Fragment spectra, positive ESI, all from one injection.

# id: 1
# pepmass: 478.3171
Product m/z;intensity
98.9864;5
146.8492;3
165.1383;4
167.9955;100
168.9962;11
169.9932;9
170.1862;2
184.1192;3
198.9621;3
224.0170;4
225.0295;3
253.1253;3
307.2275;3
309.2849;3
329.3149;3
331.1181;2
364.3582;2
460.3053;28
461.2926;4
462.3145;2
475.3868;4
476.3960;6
Ion formula probably C27H44NO6+. This scan alone may not settle the call. Much of the strong signal is not assigned to this ion. Eluted at 9.6 min.

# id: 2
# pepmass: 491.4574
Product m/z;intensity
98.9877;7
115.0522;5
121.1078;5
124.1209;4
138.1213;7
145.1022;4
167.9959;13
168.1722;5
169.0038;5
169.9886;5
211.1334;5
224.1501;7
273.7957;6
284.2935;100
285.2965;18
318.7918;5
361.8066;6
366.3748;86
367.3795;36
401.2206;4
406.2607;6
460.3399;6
Ranked ion formulas (unconfirmed): C31H59N2O2+ 0.18. Eluted at 9.7 min.

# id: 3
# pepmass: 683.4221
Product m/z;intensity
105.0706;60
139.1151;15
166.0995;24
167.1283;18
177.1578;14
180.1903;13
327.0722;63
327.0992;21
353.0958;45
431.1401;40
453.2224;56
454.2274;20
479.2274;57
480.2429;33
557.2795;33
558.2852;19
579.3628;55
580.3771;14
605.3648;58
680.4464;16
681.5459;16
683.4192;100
Low-mass fragments fit 105.0706 C8H9+. Eluted at 10.2 min.

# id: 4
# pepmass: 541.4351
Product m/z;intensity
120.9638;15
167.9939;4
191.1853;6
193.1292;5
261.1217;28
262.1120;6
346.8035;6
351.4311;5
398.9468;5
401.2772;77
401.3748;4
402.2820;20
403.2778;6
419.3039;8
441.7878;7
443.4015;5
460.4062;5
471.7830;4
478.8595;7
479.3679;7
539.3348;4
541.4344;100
Ion formula probably C30H63NaO4P+. Eluted at 10.2 min.
Ranked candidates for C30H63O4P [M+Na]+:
  tris-decyl phosphate, CCCCCCCCCCOP(=O)(OCCCCCCCCCC)OCCCCCCCCCC, p=0.19
  tris(8-methylnonyl) phosphate, CC(C)CCCCCCCOP(=O)(OCCCCCCCC(C)C)OCCCCCCCC(C)C, p=0.03
  something else, p=0.78
Fragment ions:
  261.1217: C10H23NaO4P+
  401.2772: C20H43NaO4P+ loss of C10H20

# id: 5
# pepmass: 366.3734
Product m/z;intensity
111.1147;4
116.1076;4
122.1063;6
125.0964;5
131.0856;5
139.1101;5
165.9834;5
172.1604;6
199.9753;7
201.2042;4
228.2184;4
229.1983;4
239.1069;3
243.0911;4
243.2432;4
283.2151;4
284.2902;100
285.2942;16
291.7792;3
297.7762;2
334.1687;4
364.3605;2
Ion formula C24H48NO+; adduct and structure open. This scan alone may not settle the call. Much of the strong signal is not assigned to this ion. Eluted at 9.7 min.

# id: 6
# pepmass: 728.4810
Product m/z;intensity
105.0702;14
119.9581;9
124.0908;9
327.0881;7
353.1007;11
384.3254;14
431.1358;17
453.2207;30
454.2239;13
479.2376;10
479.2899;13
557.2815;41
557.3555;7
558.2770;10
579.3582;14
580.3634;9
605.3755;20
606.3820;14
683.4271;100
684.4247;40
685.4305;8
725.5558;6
Precursor loses C2H7N to 683.4271. Low-mass fragments fit 105.0702 C8H9+. Eluted at 10.2 min.

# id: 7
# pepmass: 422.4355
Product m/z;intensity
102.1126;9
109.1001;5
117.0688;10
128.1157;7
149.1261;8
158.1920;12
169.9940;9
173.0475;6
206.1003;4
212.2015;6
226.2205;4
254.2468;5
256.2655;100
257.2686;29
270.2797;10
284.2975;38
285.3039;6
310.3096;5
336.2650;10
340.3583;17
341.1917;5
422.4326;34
Ion formula probably C28H56NO+. Eluted at 9.8 min.
Ranked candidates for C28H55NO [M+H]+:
  N-decyloctadec-9-enamide, CCCCCCCCC=CCCCCCCCC(=O)NCCCCCCCCCC, p=0.13
  something else, p=0.87
Fragment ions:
  109.1001: C8H13+
  212.2015: C13H26NO+
  254.2468: C16H32NO+ loss of C12H24
  256.2655: C16H34NO+ loss of C12H22
  270.2797: C17H36NO+ loss of C11H20
  310.3096: C20H40NO+ loss of C8H16
  340.3583: C22H46NO+ loss of C6H10
  422.4326: precursor

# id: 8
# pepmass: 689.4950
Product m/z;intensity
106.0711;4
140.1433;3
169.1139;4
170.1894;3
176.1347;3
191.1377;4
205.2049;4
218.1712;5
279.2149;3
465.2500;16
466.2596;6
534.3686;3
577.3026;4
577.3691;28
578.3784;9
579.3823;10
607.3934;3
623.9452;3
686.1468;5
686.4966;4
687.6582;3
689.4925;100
Low-mass fragments fit 170.1894 C11H24N+, 140.1433 C9H18N+. Eluted at 10.1 min.

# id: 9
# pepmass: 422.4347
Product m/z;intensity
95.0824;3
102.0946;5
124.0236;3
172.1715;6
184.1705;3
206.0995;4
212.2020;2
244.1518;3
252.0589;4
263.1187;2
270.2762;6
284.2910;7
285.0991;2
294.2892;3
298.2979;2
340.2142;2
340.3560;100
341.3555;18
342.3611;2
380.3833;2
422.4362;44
Ion formula probably C28H56NO+. This scan alone may not settle the call. Eluted at 9.9 min.
Fragment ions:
  340.3560: C22H46NO+ loss of C6H10
  422.4362: precursor

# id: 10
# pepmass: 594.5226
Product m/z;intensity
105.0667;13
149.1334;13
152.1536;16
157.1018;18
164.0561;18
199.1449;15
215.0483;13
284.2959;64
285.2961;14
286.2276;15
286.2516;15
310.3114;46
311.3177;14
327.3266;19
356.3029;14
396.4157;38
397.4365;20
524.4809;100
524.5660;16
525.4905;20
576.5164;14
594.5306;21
Precursor loses H2O to 576.5164. Low-mass fragments fit 157.1018 C12H13+, 149.1334 C11H17+. Eluted at 9.8 min.

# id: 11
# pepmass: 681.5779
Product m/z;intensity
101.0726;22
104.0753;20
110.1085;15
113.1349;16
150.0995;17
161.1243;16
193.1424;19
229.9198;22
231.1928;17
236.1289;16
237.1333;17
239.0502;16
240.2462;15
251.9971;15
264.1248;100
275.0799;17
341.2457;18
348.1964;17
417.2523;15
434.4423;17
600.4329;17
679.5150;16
Ion formula probably C40H77N2O6+. This scan alone may not settle the call. Eluted at 9.6 min.

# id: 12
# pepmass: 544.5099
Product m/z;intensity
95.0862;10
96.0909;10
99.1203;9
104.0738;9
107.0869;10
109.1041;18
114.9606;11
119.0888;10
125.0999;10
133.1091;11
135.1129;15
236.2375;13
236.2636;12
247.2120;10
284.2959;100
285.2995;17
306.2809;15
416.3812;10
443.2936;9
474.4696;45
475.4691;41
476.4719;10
Ion formula probably C36H66NO2+. This scan alone may not settle the call. Eluted at 9.9 min.
Fragment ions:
  95.0862: C7H11+
  236.2375: C16H30N+
  284.2959: C18H38NO+
  306.2809: C20H36NO+
  474.4696: C32H60NO+ loss of C4H6O

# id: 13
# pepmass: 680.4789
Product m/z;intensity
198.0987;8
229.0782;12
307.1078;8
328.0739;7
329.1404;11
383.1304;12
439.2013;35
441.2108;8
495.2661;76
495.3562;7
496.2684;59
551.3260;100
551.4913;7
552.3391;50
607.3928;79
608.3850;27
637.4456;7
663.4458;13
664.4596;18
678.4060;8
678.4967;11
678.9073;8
Ion formula probably C42H67NO4P+. Eluted at 10.4 min.
Fragment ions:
  307.1078: C16H20O4P+
  439.2013: C26H32O4P+
  495.2661: C30H40O4P+ loss of C12H27N
  551.3260: C34H48O4P+ loss of C8H19N
  552.3391: C34H49O4P+•
  607.3928: C38H56O4P+ loss of C4H11N
  608.3850: C37H55NO4P+ loss of C5H12
  664.4596: C42H65O4P+•

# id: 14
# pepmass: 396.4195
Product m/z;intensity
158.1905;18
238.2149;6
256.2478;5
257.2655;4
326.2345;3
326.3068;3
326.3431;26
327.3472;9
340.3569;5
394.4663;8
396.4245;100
Precursor loses C4H8 to 340.3569. Ranked ion formulas (unconfirmed): C26H54NO+ 0.77. The first would be C26H53NO as [M+H]+. Under C26H54NO+: main product ions: 340.3569 C22H46NO+, 326.3431 C21H44NO+, 158.1905 C10H24N+. Eluted at 9.8 min.

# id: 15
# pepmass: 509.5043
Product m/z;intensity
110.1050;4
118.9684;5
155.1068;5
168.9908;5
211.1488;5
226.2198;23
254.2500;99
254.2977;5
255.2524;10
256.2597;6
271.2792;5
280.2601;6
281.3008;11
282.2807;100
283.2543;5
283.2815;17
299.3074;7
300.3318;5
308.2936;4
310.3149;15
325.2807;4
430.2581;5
Likely N-[2-(tetradecanoylamino)ethyl]hexadecanamide, CCCCCCCCCCCCCCCC(=O)NCCNC(=O)CCCCCCCCCCCCC or a close isomer (C32H64N2O2, [M+H]+). This scan alone may not settle the call. Eluted at 9.7 min.
Ranked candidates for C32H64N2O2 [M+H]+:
  N-[2-(tetradecanoylamino)ethyl]hexadecanamide, CCCCCCCCCCCCCCCC(=O)NCCNC(=O)CCCCCCCCCCCCC, p=0.74
  something else, p=0.26
Fragment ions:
  155.1068: C9H15O2+
  254.2500: C16H32NO+
  282.2807: C18H36NO+
  299.3074: C18H39N2O+
  308.2936: C20H38NO+

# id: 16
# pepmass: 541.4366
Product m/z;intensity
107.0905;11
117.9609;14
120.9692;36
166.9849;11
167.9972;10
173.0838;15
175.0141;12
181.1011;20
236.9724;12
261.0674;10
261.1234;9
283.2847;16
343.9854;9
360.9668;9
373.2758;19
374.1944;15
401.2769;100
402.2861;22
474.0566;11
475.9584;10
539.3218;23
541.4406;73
Ion formula probably C30H63NaO4P+. Eluted at 10.1 min.

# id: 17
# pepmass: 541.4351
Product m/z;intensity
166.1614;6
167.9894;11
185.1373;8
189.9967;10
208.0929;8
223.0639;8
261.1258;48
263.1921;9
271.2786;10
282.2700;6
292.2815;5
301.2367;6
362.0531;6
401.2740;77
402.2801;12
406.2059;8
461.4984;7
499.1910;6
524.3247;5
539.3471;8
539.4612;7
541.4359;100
Ion formula probably C30H63NaO4P+. Another ion of the same compound would help confirm this. Eluted at 10.1 min.

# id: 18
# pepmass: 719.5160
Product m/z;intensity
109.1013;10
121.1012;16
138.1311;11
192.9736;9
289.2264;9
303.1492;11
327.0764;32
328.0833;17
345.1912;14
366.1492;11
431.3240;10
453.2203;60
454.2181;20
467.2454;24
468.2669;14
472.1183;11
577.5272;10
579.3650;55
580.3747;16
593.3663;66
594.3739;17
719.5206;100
Low-mass fragments fit 121.1012 C9H13+, 109.1013 C8H13+. Eluted at 9.6 min.

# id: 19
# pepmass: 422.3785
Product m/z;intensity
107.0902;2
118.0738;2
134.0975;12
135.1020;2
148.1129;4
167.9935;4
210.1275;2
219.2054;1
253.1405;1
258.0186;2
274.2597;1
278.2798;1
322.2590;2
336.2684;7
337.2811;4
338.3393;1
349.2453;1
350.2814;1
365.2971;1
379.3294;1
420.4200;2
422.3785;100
Ion formula probably C30H48N+. Eluted at 9.5 min.

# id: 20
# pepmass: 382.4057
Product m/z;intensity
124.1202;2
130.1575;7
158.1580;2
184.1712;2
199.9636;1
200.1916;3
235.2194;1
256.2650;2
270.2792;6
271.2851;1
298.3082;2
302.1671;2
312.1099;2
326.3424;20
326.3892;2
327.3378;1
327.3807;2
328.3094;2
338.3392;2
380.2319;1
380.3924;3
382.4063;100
C25H52NO+; most likely C25H51NO as [M+H]+. No structure assigned. This scan alone may not settle the call. Eluted at 9.6 min.
Ranked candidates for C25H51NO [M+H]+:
  N,N-dibutylheptadecanamide, CCCCCCCCCCCCCCCCC(=O)N(CCCC)CCCC, p=0.45
  N,N-bis(2-methylpropyl)heptadecanamide, CCCCCCCCCCCCCCCCC(=O)N(CC(C)C)CC(C)C, p=0.13
  something else, p=0.42
Fragment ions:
  184.1712: C11H22NO+ loss of C14H30
  256.2650: C16H34NO+ loss of C9H18
  270.2792: C17H36NO+ loss of C8H16
  326.3424: C21H44NO+ loss of C4H8
  382.4063: precursor

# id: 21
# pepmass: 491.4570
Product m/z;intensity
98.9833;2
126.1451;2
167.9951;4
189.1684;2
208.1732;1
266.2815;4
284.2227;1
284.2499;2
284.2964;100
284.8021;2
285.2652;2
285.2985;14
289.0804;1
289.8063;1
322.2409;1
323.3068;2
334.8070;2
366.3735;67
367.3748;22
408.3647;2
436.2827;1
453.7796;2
Ranked ion formulas (unconfirmed): C31H59N2O2+ 0.38. Eluted at 9.7 min.

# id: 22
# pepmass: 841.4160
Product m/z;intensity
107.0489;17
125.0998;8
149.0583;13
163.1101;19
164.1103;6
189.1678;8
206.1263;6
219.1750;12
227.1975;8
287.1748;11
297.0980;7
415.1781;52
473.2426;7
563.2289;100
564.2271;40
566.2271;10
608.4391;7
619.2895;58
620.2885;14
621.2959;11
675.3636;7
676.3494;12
[M+H]+ of C49H60O12; best candidate, uncertain: CC(C)(C)c1cc(CCC(=O)OCC(COC(=O)CCc2ccc(O)cc2)(COC(=O)CCc2ccc(O)cc2)COC(=O)CCc2ccc(O)cc2)cc(C(C)(C)C)c1O. Eluted at 9.8 min.
Ranked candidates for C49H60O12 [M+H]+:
  CC(C)(C)c1cc(CCC(=O)OCC(COC(=O)CCc2ccc(O)cc2)(COC(=O)CCc2ccc(O)cc2)COC(=O)CCc2ccc(O)cc2)cc(C(C)(C)C)c1O, p=0.61
  something else, p=0.39
Fragment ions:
  107.0489: C7H7O+
  219.1750: C15H23O+
  297.0980: C14H17O7+
  563.2289: C32H35O9+
  619.2895: C36H43O9+
  675.3636: C44H51O6+ loss of C5H10O6
  676.3494: C36H52O12+•

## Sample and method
Organism: Trachymyrmex septentrionalis fungus garden (with Leucoagaricus fungus)
MS platform: maXis
Study design: Fungus gardens of the ant Trachymyrmex septentrionalis were collected from colonies at several sites and extracted with dichloromethane-methanol. The study is a survey of fungus garden chemistry by LC-MS/MS, with solvent blanks and standard mixes as controls.
Sample: method: UPLC C18 reversed phase, maXis Q-TOF, ESI positive; health: healthy; extract: dichloromethane-methanol 2:1; setting: North Carolina (colony collection site); latitude and longitude as deposited: 34.68 N, 78.60 W; material: fungus garden
Title: Fungus-growing T. septentrionalis Gardens Extracts LC-MS/MS
Tags: Trachymyrmex septentrionalis
MassIVE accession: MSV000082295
